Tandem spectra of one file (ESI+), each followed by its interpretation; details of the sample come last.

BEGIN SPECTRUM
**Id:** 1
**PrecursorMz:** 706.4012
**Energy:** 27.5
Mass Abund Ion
55.0551 14 C4H7+
67.0551 52 C5H7+
71.0500 23 C4H7O+
79.0550 29 C6H7+
81.0706 84 C6H9+
83.0862 15 C6H11+
91.0548 26 C7H7+
93.0705 30 C7H9+
105.0703 15 C8H9+
107.0860 19 C8H11+
123.1171 15 C9H15+
133.1013 17 C10H13+
135.1169 13 C10H15+
163.1119 20 C11H15O+
283.1541 19 C15H23O5+
451.2692 83 C25H39O7+
477.2849 48
509.3112 100 C28H45O8+ (C6H15NO6 lost)
END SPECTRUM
A weak lead: MGDG 25:4;O4, C34H56O14, [M+NH4]+.

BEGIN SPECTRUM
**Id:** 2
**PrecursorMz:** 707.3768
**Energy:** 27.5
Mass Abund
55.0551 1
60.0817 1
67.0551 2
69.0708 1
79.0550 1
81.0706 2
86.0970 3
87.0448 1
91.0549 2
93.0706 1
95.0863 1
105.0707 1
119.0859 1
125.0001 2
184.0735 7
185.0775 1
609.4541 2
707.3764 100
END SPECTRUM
Fragments with one fitting formula: 119.0859 C9H11+, 86.0970 C5H12N+. No confident formula. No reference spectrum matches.

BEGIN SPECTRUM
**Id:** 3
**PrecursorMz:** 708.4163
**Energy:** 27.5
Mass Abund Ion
57.0344 10 C3H5O+
67.0551 25 C5H7+
69.0706 9 C5H9+
79.0549 14 C6H7+
81.0342 43 C5H5O+
81.0706 36 C6H9+
83.0862 14 C6H11+
91.0549 12 C7H7+
93.0705 24 C7H9+
95.0497 16 C6H7O+
105.0703 9 C8H9+
107.0860 13 C8H11+
121.1016 10 C9H13+
149.1326 15 C11H17+
193.1224 12 C12H17O2+
267.1591 46 C15H23O4+
269.1748 50 C15H25O4+
461.2898 100
END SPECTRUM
Ion formula probably C34H62NO14+.

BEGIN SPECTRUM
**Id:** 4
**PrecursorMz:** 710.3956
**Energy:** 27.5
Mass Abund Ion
67.0550 33 C5H7+
79.0549 16 C6H7+
81.0342 36 C5H5O+
81.0705 31 C6H9+
91.0548 26 C7H7+
93.0704 18 C7H9+
95.0497 14 C6H7O+
105.0703 21 C8H9+
107.0859 20 C8H11+
109.1015 35 C8H13+
133.1012 45 C10H13+
151.1118 25 C10H15O+
193.1224 16 C12H17O2+
253.1433 100 C14H21O4+
267.1590 40 C15H23O4+
271.1538 24 C14H23O5+
445.2587 20
463.2685 55
END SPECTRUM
Ion formula probably C33H60NO15+.

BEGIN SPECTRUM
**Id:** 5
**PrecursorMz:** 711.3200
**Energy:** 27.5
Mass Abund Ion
55.0551 5 C4H7+
67.0550 15 C5H7+
81.0340 5 C5H5O+
81.0706 15 C6H9+
85.0290 7 C4H5O2+
91.0548 7 C7H7+
93.0704 9 C7H9+
107.0859 5 C8H11+
109.1014 5 C8H13+
229.1428 5 C12H21O4+
269.1748 6 C15H25O4+
301.0894 11 C11H18NaO8+
373.1100 6 C14H22NaO10+
385.1820 6 C17H30NaO8+
424.2782 5
467.1891 11 C21H32NaO10+
581.2941 8
711.3225 100 C33H52NaO15+ precursor
END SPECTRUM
Ion formula probably C33H52NaO15+.
Candidates for C33H52O15 [M+Na]+, with the chance of each: Nitric oxide production-IN-1, C=C(CCC1(O)OC2CC3C4C(O)C(=O)C5(O)C(O)C(O)C(O)C(O)C5(C)C4CCC3(C)C2C1C)COC1OC(CO)C(O)C(O)C1O 0.14; CC1COC2(CC1OC1OC(CO)C(O)C(O)C1O)OC1CC3C4C(O)C(=O)C5(O)C(O)C(O)C(O)C(O)C5(C)C4CCC3(C)C1C2C 0.05; not listed 0.81

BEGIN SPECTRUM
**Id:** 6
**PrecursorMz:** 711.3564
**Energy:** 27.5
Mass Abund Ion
57.0344 2 C3H5O+
61.0293 4 C2H5O2+
67.0550 5 C5H7+
69.0343 2 C4H5O+
71.0499 3 C4H7O+
73.0292 3 C3H5O2+
81.0343 2 C5H5O+
81.0706 6 C6H9+
85.0291 5 C4H5O2+
91.0396 2 C3H7O3+
91.0548 3 C7H7+
93.0704 3 C7H9+
97.0290 4 C5H5O2+
107.0860 2 C8H11+
243.0847 2 C9H16NaO6+
467.1890 7 C21H32NaO10+
485.2353 5 C22H38NaO10+
711.3560 100 C34H56NaO14+ precursor
END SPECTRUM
Ion C34H56NaO14+, likely [M+Na]+ of C34H56O14; structure open.

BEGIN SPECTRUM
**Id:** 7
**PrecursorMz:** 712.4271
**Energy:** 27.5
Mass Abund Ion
55.0551 25 C4H7+
67.0551 49 C5H7+
79.0550 56 C6H7+
81.0706 53 C6H9+
91.0548 31 C7H7+
93.0704 65 C7H9+
95.0860 33 C7H11+
105.0704 20 C8H9+
107.0860 29 C8H11+
121.1014 32 C9H13+
135.1169 29 C10H15+
145.1012 23 C11H13+
163.1119 23 C11H15O+
215.1796 22 C16H23+
233.1900 25 C16H25O+
283.1540 100 C15H23O5+
307.2268 98 C19H31O3+
515.3367 70 C31H47O6+ (C6H15NO6 lost)
END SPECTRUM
Ion C37H62NO12+, likely [M+NH4]+ of C37H58O12; structure open.

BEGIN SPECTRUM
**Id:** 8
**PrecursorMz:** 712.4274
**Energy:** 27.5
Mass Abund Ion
55.0552 11 C4H7+
67.0551 33 C5H7+
79.0550 39 C6H7+
81.0706 30 C6H9+
91.0549 15 C7H7+
93.0705 44 C7H9+
95.0862 36 C7H11+
105.0704 11 C8H9+
107.0860 22 C8H11+
119.0859 11 C9H11+
121.1015 18 C9H13+
135.1171 39 C10H15+
145.1014 22 C11H13+
163.1120 35 C11H15O+
227.1280 44 C12H19O4+
283.1542 52 C15H23O5+
307.2270 100 C19H31O3+
515.3372 71 C31H47O6+ (C6H15NO6 lost)
END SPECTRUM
Ion C37H62NO12+, likely [M+NH4]+ of C37H58O12; structure open.

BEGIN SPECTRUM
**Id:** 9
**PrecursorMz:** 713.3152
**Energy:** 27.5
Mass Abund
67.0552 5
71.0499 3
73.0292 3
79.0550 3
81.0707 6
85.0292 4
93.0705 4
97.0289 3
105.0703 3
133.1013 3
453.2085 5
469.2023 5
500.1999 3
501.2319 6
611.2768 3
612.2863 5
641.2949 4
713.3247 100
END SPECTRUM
Fragments with one fitting formula: 133.1013 C10H13+, 105.0703 C8H9+, 97.0289 C5H5O2+, 93.0705 C7H9+. No confident formula. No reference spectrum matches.

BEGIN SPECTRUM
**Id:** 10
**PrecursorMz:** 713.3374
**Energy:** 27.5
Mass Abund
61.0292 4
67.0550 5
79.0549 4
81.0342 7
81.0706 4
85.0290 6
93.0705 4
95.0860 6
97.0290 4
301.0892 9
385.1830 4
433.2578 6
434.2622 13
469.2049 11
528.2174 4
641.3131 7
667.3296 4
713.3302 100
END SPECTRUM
Fragments with one fitting formula: 97.0290 C5H5O2+, 95.0860 C7H11+, 85.0290 C4H5O2+. No confident formula. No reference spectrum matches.

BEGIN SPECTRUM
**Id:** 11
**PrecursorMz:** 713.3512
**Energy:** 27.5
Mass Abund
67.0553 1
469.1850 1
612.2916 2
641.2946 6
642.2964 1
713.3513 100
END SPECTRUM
Ion formula probably C37H54NaO12+.

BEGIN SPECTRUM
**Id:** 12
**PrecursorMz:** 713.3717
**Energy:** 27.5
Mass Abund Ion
61.0293 4 C2H5O2+
67.0550 3 C5H7+
69.0343 2 C4H5O+
71.0499 3 C4H7O+
73.0292 2 C3H5O2+
79.0552 2 C6H7+
81.0342 2 C5H5O+
81.0706 4 C6H9+
85.0291 4 C4H5O2+
91.0396 2 C3H7O3+
91.0549 3 C7H7+
93.0705 2 C7H9+
97.0289 3 C5H5O2+
101.0238 2 C4H5O3+
133.1013 2 C10H13+
469.2053 6
485.2353 7 C22H38NaO10+
713.3718 100 C34H58NaO14+ precursor
END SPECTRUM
Ion C34H58NaO14+, likely [M+Na]+ of C34H58O14; structure open.

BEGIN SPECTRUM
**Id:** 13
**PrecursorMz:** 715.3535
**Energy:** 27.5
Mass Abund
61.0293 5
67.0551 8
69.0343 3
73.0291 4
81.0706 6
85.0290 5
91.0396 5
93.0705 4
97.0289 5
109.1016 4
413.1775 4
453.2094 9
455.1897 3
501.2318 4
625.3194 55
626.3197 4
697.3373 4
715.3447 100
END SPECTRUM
Fragments with one fitting formula: 109.1016 C8H13+, 97.0289 C5H5O2+, 85.0290 C4H5O2+. No confident formula. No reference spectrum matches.

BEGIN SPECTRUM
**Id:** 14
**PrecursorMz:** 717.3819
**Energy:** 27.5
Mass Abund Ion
61.0293 4 C2H5O2+
67.0551 5 C5H7+
73.0291 3 C3H5O2+
79.0550 4 C6H7+
81.0704 4 C6H9+
85.0290 4 C4H5O2+
91.0547 2 C7H7+
93.0703 4 C7H9+
95.0859 3 C7H11+
97.0291 4 C5H5O2+
107.0859 3 C8H11+
135.0804 3 C9H11O+
199.0963 2 C10H15O4+
221.0785 8 C10H14NaO4+
243.0838 2 C9H16NaO6+
439.1577 8 C19H28NaO10+
519.2922 5 C27H44NaO8+ (C10H14O4 lost)
717.3791 100 C37H58NaO12+ precursor
END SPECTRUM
Ion C37H58NaO12+, likely [M+Na]+ of C37H58O12; structure open.

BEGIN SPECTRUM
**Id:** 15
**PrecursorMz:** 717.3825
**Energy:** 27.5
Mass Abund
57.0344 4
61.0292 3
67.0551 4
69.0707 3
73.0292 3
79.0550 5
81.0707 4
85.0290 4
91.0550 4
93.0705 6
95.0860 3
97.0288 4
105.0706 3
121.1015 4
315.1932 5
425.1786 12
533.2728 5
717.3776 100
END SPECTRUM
Fragments with one fitting formula: 121.1015 C9H13+, 97.0288 C5H5O2+, 95.0860 C7H11+, 93.0705 C7H9+, 85.0290 C4H5O2+. No confident formula. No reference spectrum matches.

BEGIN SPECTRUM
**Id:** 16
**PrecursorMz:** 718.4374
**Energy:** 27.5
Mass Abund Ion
55.0551 16 C4H7+
67.0550 100 C5H7+
69.0707 15 C5H9+
79.0549 22 C6H7+
81.0705 37 C6H9+
91.0548 23 C7H7+
93.0704 26 C7H9+
95.0861 15 C7H11+
105.0703 15 C8H9+
107.0859 17 C8H11+
109.1015 66 C8H13+
173.1177 17 C9H17O3+
229.1434 59 C12H21O4+
275.2005 18 C18H27O2+
349.2374 16 C21H33O4+
409.2590 15 C23H37O6+
423.2739 52 C24H39O6+
503.3368 29
END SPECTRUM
Ion C36H64NO13+, likely [M+NH4]+ of C36H60O13; structure open.

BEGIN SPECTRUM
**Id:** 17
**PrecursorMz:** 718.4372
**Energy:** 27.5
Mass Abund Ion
55.0551 16 C4H7+
67.0550 100 C5H7+
69.0707 13 C5H9+
79.0549 26 C6H7+
81.0706 46 C6H9+
91.0548 23 C7H7+
93.0705 30 C7H9+
95.0861 19 C7H11+
105.0703 15 C8H9+
107.0859 18 C8H11+
109.1015 71 C8H13+
119.0858 15 C9H11+
173.1173 17 C9H17O3+
229.1434 58 C12H21O4+
269.1744 17 C15H25O4+
409.2588 17 C23H37O6+
423.2740 85 C24H39O6+
503.3374 19
END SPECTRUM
Ion C36H64NO13+, likely [M+NH4]+ of C36H60O13; structure open.

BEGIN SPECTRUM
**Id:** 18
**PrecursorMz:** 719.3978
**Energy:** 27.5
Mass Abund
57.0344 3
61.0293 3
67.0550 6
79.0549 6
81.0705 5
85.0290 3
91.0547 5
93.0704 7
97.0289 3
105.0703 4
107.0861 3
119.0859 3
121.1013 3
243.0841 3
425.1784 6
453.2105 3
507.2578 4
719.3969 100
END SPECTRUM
Fragments with one fitting formula: 121.1013 C9H13+, 119.0859 C9H11+, 107.0861 C8H11+, 105.0703 C8H9+, 97.0289 C5H5O2+, 93.0704 C7H9+, 91.0547 C7H7+, 85.0290 C4H5O2+. Commonly read as 91.0547 (benzyl or tropylium), though other structures fit. No confident formula. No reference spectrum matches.

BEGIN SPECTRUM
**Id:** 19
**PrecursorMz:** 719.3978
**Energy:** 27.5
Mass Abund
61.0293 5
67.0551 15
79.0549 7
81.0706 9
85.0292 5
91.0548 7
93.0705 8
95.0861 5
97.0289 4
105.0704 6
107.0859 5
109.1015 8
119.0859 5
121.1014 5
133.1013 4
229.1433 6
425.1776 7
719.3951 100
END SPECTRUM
Fragments with one fitting formula: 133.1013 C10H13+, 121.1014 C9H13+, 119.0859 C9H11+, 109.1015 C8H13+, 107.0859 C8H11+, 105.0704 C8H9+, 97.0289 C5H5O2+, 95.0861 C7H11+, 93.0705 C7H9+, 91.0548 C7H7+. Commonly read as 91.0548 (benzyl or tropylium), though other structures fit. No confident formula. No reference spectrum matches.

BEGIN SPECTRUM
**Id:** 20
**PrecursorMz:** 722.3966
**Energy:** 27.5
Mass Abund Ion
55.0552 9 C4H7+
67.0551 13 C5H7+
79.0550 13 C6H7+
81.0342 38 C5H5O+
81.0706 14 C6H9+
83.0863 11 C6H11+
91.0549 14 C7H7+
93.0705 14 C7H9+
95.0497 14 C6H7O+
107.0859 9 C8H11+
163.1120 11 C11H15O+
193.1223 10 C12H17O2+
267.1593 24 C15H23O4+
283.1539 20 C15H23O5+
383.2218 14 C24H31O4+
457.2588 27
475.2694 100
493.2803 14
END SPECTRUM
Ion formula probably C34H60NO15+.

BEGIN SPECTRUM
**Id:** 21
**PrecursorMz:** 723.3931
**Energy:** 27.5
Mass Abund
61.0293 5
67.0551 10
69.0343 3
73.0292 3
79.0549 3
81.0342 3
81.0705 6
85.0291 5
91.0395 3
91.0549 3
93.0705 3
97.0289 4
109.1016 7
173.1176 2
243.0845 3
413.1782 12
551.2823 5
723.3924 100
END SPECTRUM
Fragments with one fitting formula: 173.1176 C9H17O3+, 109.1016 C8H13+, 97.0289 C5H5O2+, 93.0705 C7H9+, 91.0395 C3H7O3+. No confident formula. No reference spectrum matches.

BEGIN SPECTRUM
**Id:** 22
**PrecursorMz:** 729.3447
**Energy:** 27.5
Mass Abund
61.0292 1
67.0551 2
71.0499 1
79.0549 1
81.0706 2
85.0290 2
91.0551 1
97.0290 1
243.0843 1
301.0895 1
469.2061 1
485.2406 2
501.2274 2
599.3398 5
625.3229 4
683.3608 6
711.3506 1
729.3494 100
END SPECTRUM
Fragments with one fitting formula: 97.0290 C5H5O2+, 85.0290 C4H5O2+. No confident formula. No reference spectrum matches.

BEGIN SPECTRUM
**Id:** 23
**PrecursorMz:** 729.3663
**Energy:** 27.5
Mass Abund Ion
61.0293 4 C2H5O2+
67.0550 2 C5H7+
69.0344 2 C4H5O+
73.0291 4 C3H5O2+
79.0549 2 C6H7+
85.0291 5 C4H5O2+
91.0395 2 C3H7O3+
91.0547 4 C7H7+
93.0705 2 C7H9+
95.0498 2 C6H7O+
97.0289 4 C5H5O2+
105.0703 3 C8H9+
193.1222 3 C12H17O2+
243.0843 3 C9H16NaO6+
283.1513 4 C13H24NaO5+
469.2045 11 C21H34NaO10+
501.2307 11 C22H38NaO11+
729.3662 100 C34H58NaO15+ precursor
END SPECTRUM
Ion formula probably C34H58NaO15+.

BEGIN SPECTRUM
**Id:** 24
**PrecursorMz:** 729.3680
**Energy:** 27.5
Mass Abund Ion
61.0293 4 C2H5O2+
67.0551 3 C5H7+
69.0341 2 C4H5O+
73.0292 2 C3H5O2+
79.0549 2 C6H7+
85.0291 3 C4H5O2+
91.0396 2 C3H7O3+
91.0550 3 C7H7+
93.0705 2 C7H9+
95.0860 2 C7H11+
97.0288 3 C5H5O2+
121.1014 2 C9H13+
147.1175 2 C11H15+
469.2046 5 C21H34NaO10+
501.2305 5 C22H38NaO11+
679.3307 2
711.3550 2 C34H56NaO14+ (H2O lost)
729.3656 100 C34H58NaO15+ precursor
END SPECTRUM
Ion formula probably C34H58NaO15+.

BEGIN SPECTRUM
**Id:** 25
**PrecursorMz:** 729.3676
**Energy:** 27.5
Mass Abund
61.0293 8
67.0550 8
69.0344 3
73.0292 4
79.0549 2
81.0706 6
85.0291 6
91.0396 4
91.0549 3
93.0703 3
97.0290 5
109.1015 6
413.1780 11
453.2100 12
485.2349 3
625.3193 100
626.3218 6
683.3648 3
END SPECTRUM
Fragments with one fitting formula: 109.1015 C8H13+. Ranked ion formulas (unconfirmed): C35H54N4NaO11+, score 0.10. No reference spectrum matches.

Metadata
Source given for the study: Bergenia purpurascens
Acquired on: Q Exactive
Dataset: Reference metabolome of Bergenia purpurascens, several tissues, redundant spectra removed
